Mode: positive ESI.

spec = Spectrum(spectrumId="S1", parentMz=341.0629, data={94.0634: 191, 97.0096: (158, "C5H5S+"), 98.0205: 138, 100.0238: 150, 116.0549: 134, 118.0312: (132, "C4H8NOS+"), 128.0545: 203, 135.9888: (140, "C3H6NOS2+"), 136.0439: 321, 146.0266: (639, "C5H8NO2S+"), 153.0048: (136, "C4H9O2S2+"), 172.0426: (999, "C7H10NO2S+"), 206.0276: (370, "C10H8NO2S+"), 341.0613: (152, "C14H17N2O4S2+ precursor")})
-> Ion formula probably C14H17N2O4S2+. Observed at 4.4 min.
Candidates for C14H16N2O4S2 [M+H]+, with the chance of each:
  0.18 Degraded cephaloridine, CC1=C(C(=O)O)NC(C(C=O)NC(=O)Cc2cccs2)SC1
  0.03 CC1(C(=O)O)CSC(C2CSC(c3ccc(O)cc3O)=N2)N1 (in silico)
  0.03 COC(=O)C1=NC(C(C=O)NC(=O)Cc2cccs2)SCC1 (in silico)
  0.76 something else

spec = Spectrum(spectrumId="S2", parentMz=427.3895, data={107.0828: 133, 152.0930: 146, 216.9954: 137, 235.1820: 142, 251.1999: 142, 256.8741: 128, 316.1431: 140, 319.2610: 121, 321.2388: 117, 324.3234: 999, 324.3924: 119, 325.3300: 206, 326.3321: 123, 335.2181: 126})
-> Ion formula probably C25H51N2O3+. This scan alone may not settle the call. Some main peaks are unassigned, so the spectrum may be mixed. Observed at 7.3 min.

spec = Spectrum(spectrumId="S3", parentMz=427.3886, data={106.0773: 87, 115.0528: (114, "C9H7+"), 142.9510: 94, 153.0703: 94, 155.0515: 92, 163.1241: 92, 306.8640: 91, 307.1879: 94, 314.2270: 87, 321.2033: 87, 324.3267: (999, "C21H42NO+"), 324.3853: 100, 325.3253: 150, 403.2133: 95})
-> C25H51N2O3+; most likely C25H50N2O3 as [M+H]+. No structure assigned. This scan alone may not settle the call. Observed at 7.3 min.
Candidates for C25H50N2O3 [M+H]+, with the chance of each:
  0.36 carboxymethyl-dimethyl-[3-(octadecanoylamino)propyl]azanium, CCCCCCCCCCCCCCCCCC(=O)NCCC[N+](C)(C)CC(=O)[O-]
  0.07 CC(C)CCCCCCCCCCCCCCC(=O)NCCC[N+](C)(C)CC(=O)[O-]
  0.57 something else

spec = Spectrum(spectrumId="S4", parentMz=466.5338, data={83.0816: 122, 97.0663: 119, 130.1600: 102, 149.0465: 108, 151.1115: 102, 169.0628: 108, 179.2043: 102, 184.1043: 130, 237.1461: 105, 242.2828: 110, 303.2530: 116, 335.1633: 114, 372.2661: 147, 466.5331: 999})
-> Ion formula probably C32H68N+. Observed at 8.3 min.

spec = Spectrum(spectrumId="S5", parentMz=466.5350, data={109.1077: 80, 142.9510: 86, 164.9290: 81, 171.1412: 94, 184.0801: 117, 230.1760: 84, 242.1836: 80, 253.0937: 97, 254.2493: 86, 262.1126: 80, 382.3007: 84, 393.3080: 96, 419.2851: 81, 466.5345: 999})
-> Ion formula probably C32H68N+. Observed at 8.7 min.

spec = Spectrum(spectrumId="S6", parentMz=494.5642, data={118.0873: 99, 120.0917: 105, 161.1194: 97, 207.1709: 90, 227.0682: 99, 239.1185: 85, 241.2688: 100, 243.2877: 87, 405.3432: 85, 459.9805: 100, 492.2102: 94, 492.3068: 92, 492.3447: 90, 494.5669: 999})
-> Ion formula probably C34H72N+. This scan alone may not settle the call. Observed at 8.7 min.

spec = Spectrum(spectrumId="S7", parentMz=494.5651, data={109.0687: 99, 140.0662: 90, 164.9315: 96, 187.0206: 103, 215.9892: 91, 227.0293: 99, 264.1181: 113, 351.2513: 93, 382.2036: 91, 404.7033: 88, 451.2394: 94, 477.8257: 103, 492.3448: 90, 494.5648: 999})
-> Ion formula probably C34H72N+. This scan alone may not settle the call. Observed at 8.9 min.

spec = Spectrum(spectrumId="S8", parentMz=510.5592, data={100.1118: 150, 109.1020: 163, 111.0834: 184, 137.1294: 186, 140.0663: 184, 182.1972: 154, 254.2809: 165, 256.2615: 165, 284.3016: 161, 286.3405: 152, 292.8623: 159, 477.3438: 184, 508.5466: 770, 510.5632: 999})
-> Ion formula probably C34H72NO+. This scan alone may not settle the call. Some main peaks are unassigned, so the spectrum may be mixed. Observed at 9.0 min.

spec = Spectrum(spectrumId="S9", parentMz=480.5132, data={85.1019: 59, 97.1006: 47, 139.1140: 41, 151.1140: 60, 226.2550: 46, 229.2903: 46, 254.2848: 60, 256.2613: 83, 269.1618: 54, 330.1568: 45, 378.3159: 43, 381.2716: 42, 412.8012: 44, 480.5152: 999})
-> Ion formula probably C32H66NO+. Observed at 10.3 min.

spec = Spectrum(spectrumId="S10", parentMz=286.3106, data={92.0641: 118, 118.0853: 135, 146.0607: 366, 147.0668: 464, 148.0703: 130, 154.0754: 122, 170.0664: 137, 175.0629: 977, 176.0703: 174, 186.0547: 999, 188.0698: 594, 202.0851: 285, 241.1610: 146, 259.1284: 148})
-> Ion formula probably C18H40NO+. Some main peaks are unassigned, so the spectrum may be mixed. Observed at 10.9 min.

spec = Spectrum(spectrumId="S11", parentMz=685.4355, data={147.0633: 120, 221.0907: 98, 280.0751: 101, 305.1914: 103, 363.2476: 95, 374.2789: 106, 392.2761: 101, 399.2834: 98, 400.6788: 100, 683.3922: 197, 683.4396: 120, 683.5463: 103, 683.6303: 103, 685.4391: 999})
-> Ion formula probably C42H63NaO4P+. This ion alone may not settle the call. Observed at 11.8 min.

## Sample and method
Species: Pseudomonas aeruginosa
Mass spectrometer: maXis
Study design: Pseudomonas aeruginosa strains were grown as cultures with or without bicarbonate, and the agar medium was sampled at positions through its depth and width (3D sectioning) for metabolomics. The design compares several strains (PAO1, PA14, and two cystic fibrosis isolates) with and without bicarbonate, along with medium controls.
Strain: PA14
Treatment: bicarbonate
Project: Bicarbonate and Pseudomonas 3D
Keywords: 3D Microbial culture
Repository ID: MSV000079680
